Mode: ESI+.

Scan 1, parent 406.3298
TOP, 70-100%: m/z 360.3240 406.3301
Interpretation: Ion C23H45NNaO3+, likely [M+Na]+ of C23H45NO3; structure open. Confidence 0.71. tR 632 s.
Assigned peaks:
- 360.3240 C22H43NNaO+ loss of CH2O2
- 406.3301 C23H45NNaO3+ (precursor)
Possible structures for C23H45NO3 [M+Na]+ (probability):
- Serinolamide A, CCCCCCCCCCCCCC=CCCC(=O)N(C)C(CO)COC 26%
- 11-(dodecanoylamino)undecanoic acid, CCCCCCCCCCCC(=O)NCCCCCCCCCCC(=O)O 4%
- other 70%

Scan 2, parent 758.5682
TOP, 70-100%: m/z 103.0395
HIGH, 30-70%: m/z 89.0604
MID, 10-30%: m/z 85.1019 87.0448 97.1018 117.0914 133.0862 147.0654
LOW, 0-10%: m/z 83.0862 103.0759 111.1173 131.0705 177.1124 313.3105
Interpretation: By mass alone: 133.0862 C6H13O3+, 131.0705 C6H11O3+, 117.0914 C6H13O2+, 111.1173 C8H15+, 103.0759 C5H11O2+, 103.0395 C4H7O3+, 97.1018 C7H13+, 89.0604 C4H9O2+, 87.0448 C4H7O2+, 85.1019 C6H13+, 83.0862 C6H11+. Often a marker: 133.0862 (polyethylene glycol unit), 89.0604 (polyethylene glycol unit); isomers are possible. tR 634 s.

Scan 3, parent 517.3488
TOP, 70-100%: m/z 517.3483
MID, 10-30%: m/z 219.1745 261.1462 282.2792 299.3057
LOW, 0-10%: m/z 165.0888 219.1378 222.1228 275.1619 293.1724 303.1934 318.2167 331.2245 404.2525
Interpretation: Tentative composition C29H50NaO6+. This ion alone may not settle the call. Confidence 0.55. tR 628 s.
Assigned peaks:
- 165.0888 C8H14NaO2+
- 219.1378 C14H19O2+
- 219.1745 C15H23O+
- 261.1462 C14H22NaO3+
- 275.1619 C15H24NaO3+
- 293.1724 C15H26NaO4+
- 303.1934 C17H28NaO3+
- 331.2245 C19H32NaO3+
- 404.2525 C22H37NaO5+•
- 517.3483 C29H50NaO6+ (precursor)

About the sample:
Organism or sample type: Mus musculus
Acquired on: Q Exactive
Preparation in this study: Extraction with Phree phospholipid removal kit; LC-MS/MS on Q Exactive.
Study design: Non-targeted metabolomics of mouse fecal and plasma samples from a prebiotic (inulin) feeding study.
Treatment: inulin prebiotic
Extract: Phree phospholipid removal kit
Material: feces
Dataset: Plasma and Fecal Samples
Tags: metabolomics, plasma
